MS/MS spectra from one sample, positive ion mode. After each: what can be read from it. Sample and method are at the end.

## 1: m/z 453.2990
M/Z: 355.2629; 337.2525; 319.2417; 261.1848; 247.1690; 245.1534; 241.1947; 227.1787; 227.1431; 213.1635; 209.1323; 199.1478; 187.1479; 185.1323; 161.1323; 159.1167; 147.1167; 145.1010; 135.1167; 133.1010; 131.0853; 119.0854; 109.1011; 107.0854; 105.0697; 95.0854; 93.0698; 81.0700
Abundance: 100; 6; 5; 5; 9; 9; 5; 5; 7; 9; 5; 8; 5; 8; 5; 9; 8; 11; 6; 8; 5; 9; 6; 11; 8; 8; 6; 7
assignment: C24H35O2+; C24H33O+; C24H31+; C17H25O2+; C16H23O2+; C16H21O2+; C18H25+; C17H23+; C16H19O+; C16H21+; C16H17+; C15H19+; C14H19+; C14H17+; C12H17+; C12H15+; C11H15+; C11H13+; C10H15+; C10H13+; C10H11+; C9H11+; C8H13+; C8H11+; C8H9+; C7H11+; C7H9+; C6H9+
ID: Ion formula probably C27H42NaO4+. This ion alone may not settle the call. RT = 5.2 min

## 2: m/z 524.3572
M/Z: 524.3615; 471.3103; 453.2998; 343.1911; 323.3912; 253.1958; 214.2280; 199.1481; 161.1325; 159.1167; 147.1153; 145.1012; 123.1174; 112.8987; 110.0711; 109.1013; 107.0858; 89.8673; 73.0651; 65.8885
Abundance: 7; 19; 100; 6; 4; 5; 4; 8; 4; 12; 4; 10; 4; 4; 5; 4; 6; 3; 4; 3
assignment: C29H50NO7+ precursor; C29H43O5+; C29H41O4+; -; -; C19H25+; -; C15H19+; C12H17+; C12H15+; -; C11H13+; C9H15+; -; -; -; C8H11+; -; -; -
ID: Ion C29H50NO7+, likely [M+NH4]+ of C29H46O7; structure open. Likely class: Steroids and steroid derivatives. RT = 5.2 min.
Structure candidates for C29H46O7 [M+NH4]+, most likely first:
  0.07 CC(CCC(=O)OC1CCCOC1=O)C1CCC2C3C(O)CC4CC(O)CCC4(C)C3CC(O)C12C (in silico)
  0.04 COC(=O)CCC(C)C1CCC2C3C(O)CC4CC(O)C(C(C)=O)C(C(C)=O)C4(C)C3CC(O)C12C
  0.03 CC(CCC(=O)OC1CCOC(=O)C1)C1CCC2C3C(O)CC4CC(O)CCC4(C)C3CC(O)C12C (in silico)
  0.86 none of these

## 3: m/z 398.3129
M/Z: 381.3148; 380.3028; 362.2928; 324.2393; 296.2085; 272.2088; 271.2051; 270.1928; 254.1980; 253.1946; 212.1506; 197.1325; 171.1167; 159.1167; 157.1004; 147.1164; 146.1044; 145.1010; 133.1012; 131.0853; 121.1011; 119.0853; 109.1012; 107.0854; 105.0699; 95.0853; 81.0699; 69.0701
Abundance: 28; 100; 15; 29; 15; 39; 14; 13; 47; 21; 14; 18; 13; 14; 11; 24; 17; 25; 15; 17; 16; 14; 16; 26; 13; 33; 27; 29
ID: Composition C27H41O2+; not identified further. Likely class: Steroids and steroid derivatives. What was isolated is the M+1 isotope of that ion. RT = 5.1 min

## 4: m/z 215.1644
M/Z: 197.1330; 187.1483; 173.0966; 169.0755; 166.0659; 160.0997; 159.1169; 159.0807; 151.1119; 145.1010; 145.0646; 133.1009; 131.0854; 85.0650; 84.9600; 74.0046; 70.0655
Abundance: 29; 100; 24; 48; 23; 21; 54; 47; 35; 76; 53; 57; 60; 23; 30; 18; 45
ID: Small ions: 85.0650 C5H9O+. No confident formula. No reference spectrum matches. RT = 3.5 min

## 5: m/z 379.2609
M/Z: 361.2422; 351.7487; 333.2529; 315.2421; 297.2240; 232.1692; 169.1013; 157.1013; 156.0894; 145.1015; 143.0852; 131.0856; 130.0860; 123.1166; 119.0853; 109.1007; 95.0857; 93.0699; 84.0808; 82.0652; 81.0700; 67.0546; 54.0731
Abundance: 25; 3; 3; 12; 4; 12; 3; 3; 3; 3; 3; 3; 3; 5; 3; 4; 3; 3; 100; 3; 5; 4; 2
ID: Small ions: 84.0808 C5H10N+, 81.0700 C6H9+. Commonly read as 84.0808 (lysine or pipecolate immonium), though other structures fit. No confident formula. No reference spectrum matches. RT = 4.1 min

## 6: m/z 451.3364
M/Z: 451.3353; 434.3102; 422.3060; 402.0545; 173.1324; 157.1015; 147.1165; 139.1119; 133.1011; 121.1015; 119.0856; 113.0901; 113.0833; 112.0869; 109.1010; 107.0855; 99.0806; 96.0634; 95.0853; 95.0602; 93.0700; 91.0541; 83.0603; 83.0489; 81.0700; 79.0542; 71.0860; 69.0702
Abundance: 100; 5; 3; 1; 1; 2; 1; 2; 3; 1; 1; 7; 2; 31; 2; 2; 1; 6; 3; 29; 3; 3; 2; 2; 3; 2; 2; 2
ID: Neutral losses: NH3 to 434.3102. Small ions: 157.1015 C12H13+, 139.1119 C9H15O+, 133.1011 C10H13+, 112.0869 C5H10N3+, 109.1010 C8H13+, 107.0855 C8H11+, 95.0853 C7H11+, 95.0602 C5H7N2+, 93.0700 C7H9+, 91.0541 C7H7+, 83.0603 C4H7N2+, 83.0489 C5H7O+, 81.0700 C6H9+, 79.0542 C6H7+, 71.0860 C5H11+, 69.0702 C5H9+. No confident formula. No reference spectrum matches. RT = 4.5 min

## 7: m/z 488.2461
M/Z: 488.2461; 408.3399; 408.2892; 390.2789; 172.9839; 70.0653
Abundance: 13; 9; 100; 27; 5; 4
assignment: C27H38NO5S+ precursor; -; C27H38NO2+; C27H36NO+; -; C4H8N+
ID: Ion formula probably C27H38NO5S+. RT = 3.5 min

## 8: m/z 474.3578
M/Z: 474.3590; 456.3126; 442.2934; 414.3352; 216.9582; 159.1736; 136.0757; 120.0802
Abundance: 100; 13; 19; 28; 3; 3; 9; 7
assignment: C29H48NO4+ precursor; -; -; C27H44NO2+; -; C10H23O+; C8H10NO+; C8H10N+
ID: Ion formula probably C29H48NO4+. RT = 4.1 min

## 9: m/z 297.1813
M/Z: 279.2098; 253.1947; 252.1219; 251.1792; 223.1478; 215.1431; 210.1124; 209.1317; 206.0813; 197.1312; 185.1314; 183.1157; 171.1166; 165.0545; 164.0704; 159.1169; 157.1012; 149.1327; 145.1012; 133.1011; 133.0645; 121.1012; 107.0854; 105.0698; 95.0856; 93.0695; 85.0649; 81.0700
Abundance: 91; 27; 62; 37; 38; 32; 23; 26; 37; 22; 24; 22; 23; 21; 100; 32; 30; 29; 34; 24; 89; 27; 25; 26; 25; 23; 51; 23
assignment: -; -; -; -; C17H19+; C15H19O+; -; C16H17+; -; -; C14H17+; C14H15+; C13H15+; -; -; C12H15+; C12H13+; C11H17+; C11H13+; C10H13+; C9H9O+; -; C8H11+; C8H9+; C7H11+; C7H9+; C5H9O+; C6H9+
ID: Ion formula probably C18H26NaO2+. This ion alone may not settle the call. RT = 3.7 min

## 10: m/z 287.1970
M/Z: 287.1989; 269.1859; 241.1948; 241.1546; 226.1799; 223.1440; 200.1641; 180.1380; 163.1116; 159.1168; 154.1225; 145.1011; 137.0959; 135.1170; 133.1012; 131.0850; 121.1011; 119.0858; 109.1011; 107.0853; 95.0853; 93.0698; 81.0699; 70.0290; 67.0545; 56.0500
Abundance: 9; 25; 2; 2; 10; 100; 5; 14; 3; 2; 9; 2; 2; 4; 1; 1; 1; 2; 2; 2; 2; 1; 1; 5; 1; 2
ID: Neutral losses: H2O to 269.1859. Candidate ion formulas, none certain: C14H27N2O4+ 0.87. Top candidate: [M+H]+ of C14H26N2O4. Under C14H27N2O4+: assigned ions: 269.1859 C14H25N2O3+, 226.1799 C13H24NO2+, 223.1440 C12H19N2O2+, 200.1641 C11H22NO2+, 180.1380 C11H18NO+, 154.1225 C9H16NO+, 135.1170 C10H15+, 70.0290 C3H4NO+. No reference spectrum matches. RT = 4.1 min

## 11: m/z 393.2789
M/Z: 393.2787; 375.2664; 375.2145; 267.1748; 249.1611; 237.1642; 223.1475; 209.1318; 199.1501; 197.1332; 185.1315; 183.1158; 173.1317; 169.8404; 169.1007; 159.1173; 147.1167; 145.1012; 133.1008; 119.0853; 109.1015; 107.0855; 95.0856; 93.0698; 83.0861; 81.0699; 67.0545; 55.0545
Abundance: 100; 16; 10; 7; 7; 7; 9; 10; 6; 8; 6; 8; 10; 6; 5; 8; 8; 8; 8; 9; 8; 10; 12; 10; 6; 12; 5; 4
assignment: C27H37O2+ precursor; -; -; C19H23O+; -; C18H21+; C17H19+; C16H17+; -; C15H17+; C14H17+; C14H15+; C13H17+; -; C13H13+; C12H15+; C11H15+; C11H13+; C10H13+; C9H11+; C8H13+; C8H11+; C7H11+; C7H9+; C6H11+; C6H9+; C5H7+; C4H7+
ID: Ion formula probably C27H37O2+. RT = 4.1 min

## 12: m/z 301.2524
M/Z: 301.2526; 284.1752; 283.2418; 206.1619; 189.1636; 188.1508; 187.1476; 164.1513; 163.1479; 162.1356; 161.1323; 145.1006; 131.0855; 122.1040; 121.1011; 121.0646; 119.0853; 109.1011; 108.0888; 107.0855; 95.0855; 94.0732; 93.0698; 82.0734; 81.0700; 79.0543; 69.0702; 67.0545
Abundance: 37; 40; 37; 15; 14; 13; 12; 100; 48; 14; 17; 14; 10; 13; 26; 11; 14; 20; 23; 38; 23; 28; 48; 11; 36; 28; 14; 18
assignment: C21H33O+ precursor; -; C21H31+; -; C14H21+; -; C14H19+; -; C12H19+; -; C12H17+; C11H13+; C10H11+; -; -; C8H9O+; C9H11+; C8H13+; -; C8H11+; C7H11+; -; C7H9+; -; C6H9+; C6H7+; C5H9+; C5H7+
ID: Ion formula probably C21H33O+. RT = 4.9 min.
Structure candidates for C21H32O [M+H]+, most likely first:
  0.26 Allylestrenol, C=CCC1(O)CCC2C3CCC4=CCCCC4C3CCC21C
  0.08 5alpha-Pregn-2-en-20-one, CC(=O)C1CCC2C3CCC4CC=CCC4(C)C3CCC12C
  0.04 C=CC1CCC2C3CC=C4CC(O)CCC4(C)C3CCC12C
  0.62 none of these

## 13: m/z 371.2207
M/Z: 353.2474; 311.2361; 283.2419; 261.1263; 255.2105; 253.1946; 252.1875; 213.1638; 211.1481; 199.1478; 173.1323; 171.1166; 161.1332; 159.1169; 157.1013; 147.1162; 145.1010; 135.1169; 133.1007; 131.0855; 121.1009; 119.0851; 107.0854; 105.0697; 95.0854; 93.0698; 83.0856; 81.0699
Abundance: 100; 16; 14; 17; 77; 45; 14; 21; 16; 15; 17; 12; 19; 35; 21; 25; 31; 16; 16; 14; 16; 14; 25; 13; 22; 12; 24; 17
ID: Small ions: 173.1323 C13H17+, 171.1166 C13H15+, 159.1169 C12H15+, 157.1013 C12H13+, 147.1162 C11H15+, 145.1010 C11H13+, 135.1169 C10H15+, 133.1007 C10H13+, 131.0855 C10H11+, 119.0851 C9H11+, 107.0854 C8H11+, 105.0697 C8H9+, 95.0854 C7H11+, 93.0698 C7H9+, 83.0856 C6H11+, 81.0699 C6H9+. No confident formula. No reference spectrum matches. RT = 4.2 min

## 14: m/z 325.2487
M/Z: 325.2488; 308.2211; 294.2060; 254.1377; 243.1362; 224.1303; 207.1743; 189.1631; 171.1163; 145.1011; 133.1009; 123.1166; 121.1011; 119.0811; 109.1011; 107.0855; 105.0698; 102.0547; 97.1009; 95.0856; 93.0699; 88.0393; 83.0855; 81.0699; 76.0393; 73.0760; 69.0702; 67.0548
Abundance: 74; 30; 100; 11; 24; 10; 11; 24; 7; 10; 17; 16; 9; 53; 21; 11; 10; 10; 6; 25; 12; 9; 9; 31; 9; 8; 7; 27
assignment: C18H33N2O3+ precursor; C18H30NO3+; C17H28NO3+; -; -; -; C14H23O+; C14H21+; C13H15+; C11H13+; C10H13+; C9H15+; -; C4H11N2O2+; C8H13+; C8H11+; C8H9+; C4H8NO2+; C7H13+; C7H11+; C7H9+; C3H6NO2+; C6H11+; C6H9+; C2H6NO2+; C3H9N2+; C5H9+; C5H7+
ID: Ion formula probably C18H33N2O3+. RT = 4.8 min

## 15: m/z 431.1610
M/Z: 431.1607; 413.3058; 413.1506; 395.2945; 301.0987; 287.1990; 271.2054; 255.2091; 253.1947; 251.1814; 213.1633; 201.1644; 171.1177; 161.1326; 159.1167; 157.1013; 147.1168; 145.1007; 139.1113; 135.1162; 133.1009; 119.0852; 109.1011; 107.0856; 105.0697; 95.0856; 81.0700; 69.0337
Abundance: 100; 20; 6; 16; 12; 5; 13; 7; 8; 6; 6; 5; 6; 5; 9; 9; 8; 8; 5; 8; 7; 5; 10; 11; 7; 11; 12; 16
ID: Neutral losses: H2O to 413.1506. Small ions: 161.1326 C12H17+, 159.1167 C12H15+, 157.1013 C12H13+, 147.1168 C11H15+, 145.1007 C11H13+, 139.1113 C9H15O+, 135.1162 C10H15+, 133.1009 C10H13+, 119.0852 C9H11+, 109.1011 C8H13+, 107.0856 C8H11+, 105.0697 C8H9+, 95.0856 C7H11+, 81.0700 C6H9+, 69.0337 C4H5O+. No confident formula. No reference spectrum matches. RT = 4.3 min

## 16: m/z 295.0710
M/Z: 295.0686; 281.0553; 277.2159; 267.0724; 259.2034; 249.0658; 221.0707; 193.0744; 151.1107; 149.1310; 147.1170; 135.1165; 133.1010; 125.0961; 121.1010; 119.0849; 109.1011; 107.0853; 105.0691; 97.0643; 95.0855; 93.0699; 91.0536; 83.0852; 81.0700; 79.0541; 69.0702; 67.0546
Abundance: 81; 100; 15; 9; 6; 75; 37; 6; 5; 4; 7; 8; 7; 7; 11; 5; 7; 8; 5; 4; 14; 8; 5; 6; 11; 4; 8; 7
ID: Neutral losses: CH2O2 to 249.0658, C2H2O3 to 221.0707. Small ions: 135.1165 C10H15+, 133.1010 C10H13+, 125.0961 C8H13O+, 109.1011 C8H13+, 107.0853 C8H11+, 95.0855 C7H11+, 93.0699 C7H9+, 83.0852 C6H11+, 81.0700 C6H9+, 69.0702 C5H9+, 67.0546 C5H7+. Candidate ion formulas, none certain: C8H15N4O6S+ 0.12. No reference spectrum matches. RT = 4.4 min

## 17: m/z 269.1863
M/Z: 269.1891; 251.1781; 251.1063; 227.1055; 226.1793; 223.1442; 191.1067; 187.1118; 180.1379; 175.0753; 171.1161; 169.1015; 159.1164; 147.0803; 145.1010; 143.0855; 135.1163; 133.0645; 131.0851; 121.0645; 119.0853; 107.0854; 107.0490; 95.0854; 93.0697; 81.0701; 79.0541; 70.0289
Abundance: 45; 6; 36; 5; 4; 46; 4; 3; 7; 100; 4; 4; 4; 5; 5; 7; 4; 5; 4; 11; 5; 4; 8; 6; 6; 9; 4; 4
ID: Ion formula probably C14H25N2O3+. This scan alone may not settle the call. RT = 4.1 min

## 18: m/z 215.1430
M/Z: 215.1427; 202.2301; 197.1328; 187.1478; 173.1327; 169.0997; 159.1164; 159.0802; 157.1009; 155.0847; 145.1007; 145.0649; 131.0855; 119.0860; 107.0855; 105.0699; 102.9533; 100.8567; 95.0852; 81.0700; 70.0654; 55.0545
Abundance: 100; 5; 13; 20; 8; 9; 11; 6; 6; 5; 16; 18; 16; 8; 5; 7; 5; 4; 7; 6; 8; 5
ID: Neutral losses: H2O to 197.1328, CO to 187.1478, C2H2O to 173.1327, C4H8 to 159.0802. Small ions: 173.1327 C13H17+, 159.1164 C12H15+, 157.1009 C12H13+, 145.1007 C11H13+, 131.0855 C10H11+, 107.0855 C8H11+, 105.0699 C8H9+, 95.0852 C7H11+, 81.0700 C6H9+, 55.0545 C4H7+. No confident formula. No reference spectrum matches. RT = 4.0 min

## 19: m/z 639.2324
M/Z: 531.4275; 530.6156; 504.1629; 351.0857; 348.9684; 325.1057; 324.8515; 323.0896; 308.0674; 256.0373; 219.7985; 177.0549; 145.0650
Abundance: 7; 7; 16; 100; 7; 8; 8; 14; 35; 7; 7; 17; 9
assignment: -; -; -; C20H15O6+; -; -; -; -; C18H12O5+•; -; -; C10H9O3+; C10H9O+
ID: Ion C36H35N2O9+, likely [M+H]+ of C36H34N2O9; structure open. This scan alone may not settle the call. RT = 3.8 min.
Structure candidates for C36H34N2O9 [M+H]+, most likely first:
  0.06 COc1cc(C2Oc3c(OC)cc(C=CC(=O)NC=Cc4ccc(O)cc4)cc3C2C(=O)NCC(O)c2ccc(O)cc2)ccc1O (in silico)
  0.04 COc1cc(C=C(Oc2ccc(C=CC(=O)NC=Cc3ccc(O)cc3)cc2OC)C(=O)NCC(O)c2ccc(O)cc2)ccc1O (in silico)
  0.90 none of these

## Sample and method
Source given for the study: environmental samples
Instrument: Q Exactive
Run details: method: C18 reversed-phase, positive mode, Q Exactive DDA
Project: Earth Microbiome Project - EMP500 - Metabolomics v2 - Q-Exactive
